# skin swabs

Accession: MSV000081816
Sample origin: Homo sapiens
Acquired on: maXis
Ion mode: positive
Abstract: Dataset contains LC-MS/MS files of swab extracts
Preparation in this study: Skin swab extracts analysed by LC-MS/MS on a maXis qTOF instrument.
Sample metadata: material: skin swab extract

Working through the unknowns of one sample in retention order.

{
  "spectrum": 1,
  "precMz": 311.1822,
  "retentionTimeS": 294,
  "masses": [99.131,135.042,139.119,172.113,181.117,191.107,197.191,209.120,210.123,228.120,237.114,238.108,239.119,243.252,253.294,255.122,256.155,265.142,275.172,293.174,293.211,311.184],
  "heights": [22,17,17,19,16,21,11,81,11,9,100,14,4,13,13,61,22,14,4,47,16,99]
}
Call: Mass differences fit H2O to 293.174, C2H6O to 265.142.

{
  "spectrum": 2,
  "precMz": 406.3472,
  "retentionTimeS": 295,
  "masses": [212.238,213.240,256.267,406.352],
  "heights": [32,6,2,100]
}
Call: Likely formula C22H47NO5 ([M+H]+, ion C22H48NO5+). A better scan would help confirm this. (p = 0.76).
Ranked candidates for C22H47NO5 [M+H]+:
- 0.17 CCCCCCCCCCCCNCCOCCOCCOCCOCCO (in silico)
- 0.83 other
Fragment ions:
- 406.352 = precursor
- 212.238 = C14H30N+

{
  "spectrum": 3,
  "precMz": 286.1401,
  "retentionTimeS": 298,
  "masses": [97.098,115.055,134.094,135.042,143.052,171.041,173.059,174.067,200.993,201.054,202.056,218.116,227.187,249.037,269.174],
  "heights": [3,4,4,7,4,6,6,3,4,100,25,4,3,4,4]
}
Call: Ion formula C17H20NO3+; adduct and structure open. A better scan would help confirm this. (p = 0.91).
Fragment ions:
- 201.054 = C12H9O3+ loss of C5H11N
- 173.059 = C11H9O2+

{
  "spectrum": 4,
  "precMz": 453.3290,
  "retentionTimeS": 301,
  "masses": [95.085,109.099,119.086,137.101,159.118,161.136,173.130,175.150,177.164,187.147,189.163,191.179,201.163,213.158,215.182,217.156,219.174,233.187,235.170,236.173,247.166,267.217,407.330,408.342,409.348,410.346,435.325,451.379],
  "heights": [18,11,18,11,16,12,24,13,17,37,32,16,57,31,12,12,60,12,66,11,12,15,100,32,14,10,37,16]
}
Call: Candidate ion formulas, none certain: C25H45N2O5+ (score 0.10, explains 87%).

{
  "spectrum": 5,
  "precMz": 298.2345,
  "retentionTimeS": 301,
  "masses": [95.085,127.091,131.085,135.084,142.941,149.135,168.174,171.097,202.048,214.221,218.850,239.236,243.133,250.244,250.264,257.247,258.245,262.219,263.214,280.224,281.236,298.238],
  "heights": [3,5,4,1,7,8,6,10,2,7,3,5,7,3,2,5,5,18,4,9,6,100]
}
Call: Ion formula probably C17H32NO3+. A better scan would help confirm this.

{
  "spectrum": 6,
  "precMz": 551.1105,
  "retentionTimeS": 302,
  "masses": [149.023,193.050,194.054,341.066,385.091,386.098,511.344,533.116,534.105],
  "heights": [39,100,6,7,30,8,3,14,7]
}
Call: Likely formula C28H22O12 ([M+H]+, ion C28H23O12+). (p = 0.75).
Ranked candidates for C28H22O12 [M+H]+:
- 0.43 O=C(O)c1ccc(C(=O)OCCOC(=O)c2ccc(C(=O)OCCOC(=O)c3ccc(C(=O)O)cc3)cc2)cc1
- 0.57 other
Fragment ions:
- 385.091 = C20H17O8+
- 341.066 = C18H13O7+
- 193.050 = C10H9O4+
- 149.023 = C8H5O3+

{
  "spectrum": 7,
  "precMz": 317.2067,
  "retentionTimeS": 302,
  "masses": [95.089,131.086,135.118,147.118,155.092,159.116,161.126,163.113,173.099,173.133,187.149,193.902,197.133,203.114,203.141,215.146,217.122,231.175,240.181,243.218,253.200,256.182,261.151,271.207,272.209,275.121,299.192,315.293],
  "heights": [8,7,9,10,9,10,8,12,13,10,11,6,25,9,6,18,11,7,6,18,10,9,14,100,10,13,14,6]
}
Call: Likely formula C20H28O3 ([M+H]+, ion C20H29O3+). A better scan would help confirm this. (p = 0.75).
Fragment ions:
- 271.207 = C19H27O+ loss of CH2O2
- 261.151 = C16H21O3+ loss of C4H8
- 231.175 = C16H23O+ loss of C4H6O2
- 217.122 = C14H17O2+
- 203.141 = C14H19O+
- 197.133 = C15H17+
- 187.149 = C14H19+
- 173.133 = C13H17+
- 163.113 = C11H15O+
- 159.116 = C12H15+
- 147.118 = C11H15+
- 135.118 = C10H15+
- 131.086 = C10H11+

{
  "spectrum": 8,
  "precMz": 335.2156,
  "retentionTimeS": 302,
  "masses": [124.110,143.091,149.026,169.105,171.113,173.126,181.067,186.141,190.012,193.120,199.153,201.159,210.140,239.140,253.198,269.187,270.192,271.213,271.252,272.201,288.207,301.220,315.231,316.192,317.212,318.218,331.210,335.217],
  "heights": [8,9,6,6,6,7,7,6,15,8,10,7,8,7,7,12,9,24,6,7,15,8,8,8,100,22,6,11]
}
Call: Ion formula probably C20H29O4+. The selected precursor is its M+2 isotope peak.

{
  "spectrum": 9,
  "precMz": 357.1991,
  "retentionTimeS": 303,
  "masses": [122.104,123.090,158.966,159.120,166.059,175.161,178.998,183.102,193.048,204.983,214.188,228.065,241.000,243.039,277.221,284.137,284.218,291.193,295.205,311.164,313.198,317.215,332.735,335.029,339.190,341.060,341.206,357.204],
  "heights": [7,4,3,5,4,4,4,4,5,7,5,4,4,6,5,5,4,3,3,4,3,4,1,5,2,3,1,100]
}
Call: Ion formula probably C20H30NaO4+. A better scan would help confirm this.

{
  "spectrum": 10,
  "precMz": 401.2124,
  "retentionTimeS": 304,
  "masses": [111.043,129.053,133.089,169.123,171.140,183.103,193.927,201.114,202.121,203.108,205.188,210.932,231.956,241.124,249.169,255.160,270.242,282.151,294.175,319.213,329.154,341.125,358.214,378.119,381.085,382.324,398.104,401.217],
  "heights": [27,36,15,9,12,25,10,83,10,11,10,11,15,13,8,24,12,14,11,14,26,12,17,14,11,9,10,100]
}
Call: [M+H]+ of C20H32O8, probably (AA-BD)2 cylic, O=C1CCCCC(=O)OCCCCOC(=O)CCCCC(=O)OCCCCO1. Class: Carboxylic acids and derivatives. A better scan would help confirm this. (p = 0.71).
Ranked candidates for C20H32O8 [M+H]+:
- 0.71 (AA-BD)2 cylic, O=C1CCCCC(=O)OCCCCOC(=O)CCCCC(=O)OCCCCO1
- 0.29 other
Fragment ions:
- 401.217 = precursor
- 319.213 = C16H31O6+ loss of C4H2O2
- 255.160 = C14H23O4+
- 249.169 = C12H25O5+
- 203.108 = C13H15O2+
- 201.114 = C10H17O4+
- 183.103 = C10H15O3+
- 169.123 = C10H17O2+
- 129.053 = C6H9O3+
- 111.043 = C6H7O2+

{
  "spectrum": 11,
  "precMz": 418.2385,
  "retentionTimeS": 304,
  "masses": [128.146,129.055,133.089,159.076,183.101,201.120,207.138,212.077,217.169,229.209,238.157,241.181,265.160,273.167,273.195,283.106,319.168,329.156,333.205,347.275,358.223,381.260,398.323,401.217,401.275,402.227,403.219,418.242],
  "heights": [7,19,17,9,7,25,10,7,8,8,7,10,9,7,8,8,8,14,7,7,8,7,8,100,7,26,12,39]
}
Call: Tentatively (AA-BD)2 cylic, O=C1CCCCC(=O)OCCCCOC(=O)CCCCC(=O)OCCCCO1 or a related isomer (C20H32O8, [M+NH4]+). A better scan would help confirm this. (p = 0.52).
Ranked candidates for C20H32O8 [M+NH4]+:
- 0.33 (AA-BD)2 cylic, O=C1CCCCC(=O)OCCCCOC(=O)CCCCC(=O)OCCCCO1
- 0.67 other
Fragment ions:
- 418.242 = precursor
- 401.217 = C20H33O8+ loss of NH3
- 358.223 = C18H32NO6+ loss of C2H4O2
- 329.156 = C16H25O7+ loss of C4H11NO
- 273.167 = C14H25O5+
- 241.181 = C14H25O3+
- 238.157 = C17H20N+
- 212.077 = C6H14NO7+
- 207.138 = C13H19O2+
- 183.101 = C10H15O3+
- 129.055 = C6H9O3+

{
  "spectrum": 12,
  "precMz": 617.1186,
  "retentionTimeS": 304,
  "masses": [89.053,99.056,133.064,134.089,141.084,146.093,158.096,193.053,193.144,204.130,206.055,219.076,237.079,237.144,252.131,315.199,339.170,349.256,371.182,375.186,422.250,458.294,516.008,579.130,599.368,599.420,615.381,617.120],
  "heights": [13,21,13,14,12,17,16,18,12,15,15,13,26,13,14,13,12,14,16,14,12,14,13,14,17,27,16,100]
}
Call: Ion formula probably C30H26NaO13+. This ion alone may not settle the call.

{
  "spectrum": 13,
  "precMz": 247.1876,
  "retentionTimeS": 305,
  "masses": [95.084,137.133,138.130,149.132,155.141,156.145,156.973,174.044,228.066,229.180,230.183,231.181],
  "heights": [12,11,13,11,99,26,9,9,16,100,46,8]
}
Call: Tentatively the lipid MG 10:0 (C13H26O4, [M+H]+). (p = 0.68).
Fragment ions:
- 229.180 = C13H25O3+ loss of H2O
- 155.141 = C10H19O+ loss of C3H8O3
- 149.132 = C11H17+ loss of C2H10O4
- 137.133 = C10H17+
- 95.084 = C7H11+

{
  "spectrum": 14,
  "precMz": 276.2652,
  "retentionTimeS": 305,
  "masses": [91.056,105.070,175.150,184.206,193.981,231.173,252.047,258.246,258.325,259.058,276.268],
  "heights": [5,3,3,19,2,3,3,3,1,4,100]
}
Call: Ion formula probably C19H34N+. A better scan would help confirm this. (p = 0.83).
Fragment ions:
- 276.268 = precursor
- 184.206 = C12H26N+ loss of C7H8
- 105.070 = C8H9+
- 91.056 = C7H7+

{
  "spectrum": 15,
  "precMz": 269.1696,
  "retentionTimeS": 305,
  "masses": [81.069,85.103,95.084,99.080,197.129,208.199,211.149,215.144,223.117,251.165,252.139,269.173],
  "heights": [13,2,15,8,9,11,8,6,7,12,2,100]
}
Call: Ion formula probably C13H26NaO4+. This ion alone may not settle the call.

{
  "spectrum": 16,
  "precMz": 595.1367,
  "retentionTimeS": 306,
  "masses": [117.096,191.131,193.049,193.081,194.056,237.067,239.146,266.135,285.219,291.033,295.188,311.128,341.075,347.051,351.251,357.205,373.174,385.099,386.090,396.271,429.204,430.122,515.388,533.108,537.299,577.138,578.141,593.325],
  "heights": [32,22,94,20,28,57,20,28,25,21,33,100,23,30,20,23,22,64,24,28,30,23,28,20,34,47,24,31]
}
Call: Ion formula probably C30H27O13+. A better scan would help confirm this.

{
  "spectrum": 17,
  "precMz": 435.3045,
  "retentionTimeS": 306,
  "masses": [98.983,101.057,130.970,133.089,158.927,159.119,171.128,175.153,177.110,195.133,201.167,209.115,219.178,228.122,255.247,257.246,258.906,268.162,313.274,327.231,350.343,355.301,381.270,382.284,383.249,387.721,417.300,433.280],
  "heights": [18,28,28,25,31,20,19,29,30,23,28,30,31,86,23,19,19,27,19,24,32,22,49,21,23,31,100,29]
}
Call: Ion formula probably C26H43O5+. A better scan would help confirm this. Much of the strong signal is not assigned to this ion.

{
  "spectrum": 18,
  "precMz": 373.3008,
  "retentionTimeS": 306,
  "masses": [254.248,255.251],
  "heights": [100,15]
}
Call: Likely CCCCCCCCCCCCCC(=O)NCCN(CCO)CC(=O)O or a close isomer (C20H40N2O4, [M+H]+). Class: Carboxylic acids and derivatives. (p = 0.81).
Ranked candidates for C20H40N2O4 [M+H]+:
- 0.81 CCCCCCCCCCCCCC(=O)NCCN(CCO)CC(=O)O
- 0.19 other
Fragment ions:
- 254.248 = C16H32NO+

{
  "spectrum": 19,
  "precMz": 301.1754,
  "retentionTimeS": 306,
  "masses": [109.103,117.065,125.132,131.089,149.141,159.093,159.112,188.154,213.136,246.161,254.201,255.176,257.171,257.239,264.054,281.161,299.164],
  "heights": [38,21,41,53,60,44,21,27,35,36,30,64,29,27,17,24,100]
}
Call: By mass alone: 149.141 C5H17N4O+, 125.132 C9H17+, 109.103 C8H13+.
